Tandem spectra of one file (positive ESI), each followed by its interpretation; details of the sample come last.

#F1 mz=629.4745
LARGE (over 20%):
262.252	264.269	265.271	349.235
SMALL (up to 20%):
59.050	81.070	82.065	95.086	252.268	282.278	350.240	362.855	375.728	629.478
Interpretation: Ion formula probably C37H66NaO6+. Another ion of the same compound would help confirm this. Some main peaks are unassigned, so the spectrum may be mixed. Eluted at 554 s.

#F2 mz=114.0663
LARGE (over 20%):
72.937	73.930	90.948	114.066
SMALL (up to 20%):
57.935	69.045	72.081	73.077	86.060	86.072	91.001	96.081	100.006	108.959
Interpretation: Ion formula C4H8N3O+; adduct and structure open. Eluted at 557 s.

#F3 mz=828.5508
LARGE (over 20%):
86.097 [C5H12N+]	146.982 [C2H5NaO4P+]	184.074	264.269 [C18H34N+]	645.486
SMALL (up to 20%):
57.070 [C4H9+]	67.055 [C5H7+]	71.086 [C5H11+]	81.070 [C6H9+]	91.055 [C7H7+]	93.070 [C7H9+]	95.086 [C7H11+]	252.268 [C17H34N+]	630.621
Interpretation: Ion formula probably C46H80NNaO8P+. Eluted at 559 s.

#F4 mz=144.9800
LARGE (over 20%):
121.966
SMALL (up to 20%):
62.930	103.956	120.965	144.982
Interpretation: Reads as inorganic or metal-containing ion. A better scan would help confirm this. Eluted at 561 s.

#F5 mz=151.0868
LARGE (over 20%):
68.050 [C4H6N+]	88.004	109.076 [C6H9N2+]	110.072	134.072	151.087 [C8H11N2O+ precursor]
SMALL (up to 20%):
69.045 [C3H5N2+]	83.061 [C4H7N2+]	97.010	110.084	115.964	123.092 [C7H11N2+]	124.087	133.076 [C8H9N2+]
Interpretation: Ion C8H11N2O+, likely [M+H]+ of C8H10N2O; structure open. Eluted at 561 s.
Structure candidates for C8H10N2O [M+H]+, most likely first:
  0.14 4`-Aminoacetanilide, CC(=O)Nc1ccc(N)cc1
  0.04 3-Aminoacetanilide, CC(=O)Nc1cccc(N)c1
  0.04 2-Acetyl-3,5-dimethylpyrazine, CC(=O)c1ncc(C)nc1C
  0.78 other

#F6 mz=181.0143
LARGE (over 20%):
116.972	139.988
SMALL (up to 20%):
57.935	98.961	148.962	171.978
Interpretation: Reads as inorganic or metal-containing ion. Eluted at 562 s.

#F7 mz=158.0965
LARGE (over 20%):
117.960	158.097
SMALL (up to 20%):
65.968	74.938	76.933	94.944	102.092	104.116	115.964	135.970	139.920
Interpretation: Reads as inorganic or metal-containing ion. Eluted at 563 s.

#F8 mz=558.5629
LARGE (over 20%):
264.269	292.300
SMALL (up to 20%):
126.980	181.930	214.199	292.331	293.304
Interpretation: Tentative formulas, best first: C38H72NO+ 0.52. If C38H72NO+: fragment formulas: 292.300 C20H38N+, 264.269 C18H34N+. Eluted at 563 s.

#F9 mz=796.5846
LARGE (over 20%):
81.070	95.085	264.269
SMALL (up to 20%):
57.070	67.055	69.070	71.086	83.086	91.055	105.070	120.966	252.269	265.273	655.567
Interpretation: Low-mass fragments fit 105.070 C8H9+, 95.085 C7H11+, 91.055 C7H7+, 83.086 C6H11+, 81.070 C6H9+, 71.086 C5H11+, 69.070 C5H9+, 67.055 C5H7+, 57.070 C4H9+. Eluted at 565 s.

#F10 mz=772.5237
LARGE (over 20%):
86.097 [C5H12N+]	120.966	162.956	184.074
SMALL (up to 20%):
67.055 [C5H7+]	71.074	81.098	95.086 [C7H11+]	164.009 [C2H8NNaO4P+]	399.393	472.548	619.135
Interpretation: Ion formula probably C43H76NNaO7P+. Another ion of the same compound would help confirm this. Eluted at 565 s.

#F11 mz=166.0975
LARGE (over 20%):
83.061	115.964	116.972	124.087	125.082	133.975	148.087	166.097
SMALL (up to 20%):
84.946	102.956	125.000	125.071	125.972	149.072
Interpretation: Ion formula C8H12N3O+; adduct and structure open. A better scan would help confirm this. Some main peaks are unassigned, so the spectrum may be mixed. Eluted at 565 s.

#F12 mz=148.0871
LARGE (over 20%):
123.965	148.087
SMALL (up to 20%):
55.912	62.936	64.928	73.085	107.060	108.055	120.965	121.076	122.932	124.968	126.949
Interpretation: Ion formula probably C8H10N3+. Eluted at 568 s.

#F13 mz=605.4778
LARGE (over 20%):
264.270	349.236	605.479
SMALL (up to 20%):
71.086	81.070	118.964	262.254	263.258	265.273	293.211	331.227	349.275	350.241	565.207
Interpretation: Ion formula probably C37H65O6+. Eluted at 569 s.

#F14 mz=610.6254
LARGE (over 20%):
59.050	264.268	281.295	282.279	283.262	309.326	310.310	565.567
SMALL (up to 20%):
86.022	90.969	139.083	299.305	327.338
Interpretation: Tentative formulas, best first: C38H80N3O2+ 0.80. Top candidate: [M+H]+ of C38H79N3O2. If C38H80N3O2+: fragment formulas: 565.567 C36H73N2O2+, 327.338 C20H43N2O+, 310.310 C20H40NO+, 309.326 C20H41N2+, 299.305 C18H39N2O+, 282.279 C18H36NO+, 281.295 C18H37N2+, 264.268 C18H34N+, 59.050 C3H7O+. Losses from the precursor: C2H7N to 565.567. Eluted at 569 s.

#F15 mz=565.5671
LARGE (over 20%):
281.295 [C18H37N2+]	282.279 [C18H36NO+]	309.326 [C20H41N2+]	310.310 [C20H40NO+]
SMALL (up to 20%):
283.283	299.306 [C18H39N2O+]	311.313	327.337 [C20H43N2O+]	565.567 [C36H73N2O2+ precursor]
Interpretation: Likely N-[2-(hexadecanoylamino)ethyl]octadecanamide, CCCCCCCCCCCCCCCCCC(=O)NCCNC(=O)CCCCCCCCCCCCCCC or a close isomer (C36H72N2O2, [M+H]+). Eluted at 570 s.
Structure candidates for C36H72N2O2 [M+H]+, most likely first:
  0.73 N-[2-(hexadecanoylamino)ethyl]octadecanamide, CCCCCCCCCCCCCCCCCC(=O)NCCNC(=O)CCCCCCCCCCCCCCC
  0.27 other

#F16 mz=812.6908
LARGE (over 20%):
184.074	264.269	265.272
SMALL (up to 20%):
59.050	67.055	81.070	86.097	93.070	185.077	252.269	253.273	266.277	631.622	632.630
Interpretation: Low-mass fragments fit 86.097 C5H12N+, 59.050 C3H7O+. Eluted at 570 s.

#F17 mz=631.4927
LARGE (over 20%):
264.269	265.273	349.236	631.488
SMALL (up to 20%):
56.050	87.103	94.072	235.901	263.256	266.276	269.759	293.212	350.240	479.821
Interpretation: Ion formula probably C39H67O6+. Another ion of the same compound would help confirm this. Some main peaks are unassigned, so the spectrum may be mixed. Eluted at 571 s.

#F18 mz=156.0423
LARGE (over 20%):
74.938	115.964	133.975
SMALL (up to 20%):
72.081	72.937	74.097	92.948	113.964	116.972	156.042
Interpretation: Reads as inorganic or metal-containing ion. Eluted at 572 s.

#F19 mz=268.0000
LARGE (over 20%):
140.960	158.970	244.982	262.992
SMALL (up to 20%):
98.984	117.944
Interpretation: Reads as inorganic or metal-containing ion. Eluted at 575 s.

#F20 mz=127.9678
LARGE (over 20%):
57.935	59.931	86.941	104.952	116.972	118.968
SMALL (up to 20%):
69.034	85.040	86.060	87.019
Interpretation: Reads as inorganic or metal-containing ion. Eluted at 575 s.

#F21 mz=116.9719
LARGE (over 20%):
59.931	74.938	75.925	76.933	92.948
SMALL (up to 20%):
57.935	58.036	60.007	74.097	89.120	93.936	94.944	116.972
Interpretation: Reads as inorganic or metal-containing ion. Eluted at 576 s.

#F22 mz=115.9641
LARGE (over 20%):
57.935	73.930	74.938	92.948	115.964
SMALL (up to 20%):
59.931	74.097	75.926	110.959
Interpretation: Reads as inorganic or metal-containing ion. Eluted at 577 s.

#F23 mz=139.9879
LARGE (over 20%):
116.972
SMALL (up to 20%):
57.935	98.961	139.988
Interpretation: Reads as inorganic or metal-containing ion. Eluted at 579 s.

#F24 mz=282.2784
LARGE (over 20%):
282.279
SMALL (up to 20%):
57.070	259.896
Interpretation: Ion formula probably C18H36NO+. A better scan would help confirm this. Eluted at 579 s.

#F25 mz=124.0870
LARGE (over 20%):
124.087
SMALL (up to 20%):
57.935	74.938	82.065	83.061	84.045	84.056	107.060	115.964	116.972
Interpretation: Ion formula C6H10N3+; adduct and structure open. Eluted at 581 s.

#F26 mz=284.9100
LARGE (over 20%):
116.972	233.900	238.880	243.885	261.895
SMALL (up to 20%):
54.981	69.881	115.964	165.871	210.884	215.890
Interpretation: Reads as inorganic or metal-containing ion. Eluted at 581 s.

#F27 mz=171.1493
LARGE (over 20%):
72.045 [C3H6NO+]	89.071 [C3H9N2O+]	116.972	171.150 [C9H19N2O+ precursor]
SMALL (up to 20%):
57.936	71.012	72.938	74.956	83.086 [C6H11+]	90.075	98.962	139.989	148.963	149.059
Interpretation: Tentatively 3-Cyclohexyl-1,1-dimethylurea, CN(C)C(=O)NC1CCCCC1 (C9H18N2O, [M+H]+). Eluted at 581 s.
Structure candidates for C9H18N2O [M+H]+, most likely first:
  0.56 3-Cyclohexyl-1,1-dimethylurea, CN(C)C(=O)NC1CCCCC1
  0.44 other

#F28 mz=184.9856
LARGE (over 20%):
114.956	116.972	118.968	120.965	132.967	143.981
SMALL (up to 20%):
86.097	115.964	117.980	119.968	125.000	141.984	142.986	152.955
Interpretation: Reads as inorganic or metal-containing ion. Eluted at 581 s.

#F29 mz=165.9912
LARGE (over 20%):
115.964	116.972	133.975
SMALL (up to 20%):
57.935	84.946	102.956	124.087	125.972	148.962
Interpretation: Reads as inorganic or metal-containing ion. Eluted at 583 s.

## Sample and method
Species: Mus musculus
MS platform: Q Exactive
Preparation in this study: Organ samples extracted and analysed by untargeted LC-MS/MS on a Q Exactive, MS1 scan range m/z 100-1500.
Sex: female
Material: heart
Data set: ABX 3D Mouse Plates 22-28
Keywords: 3DMouse
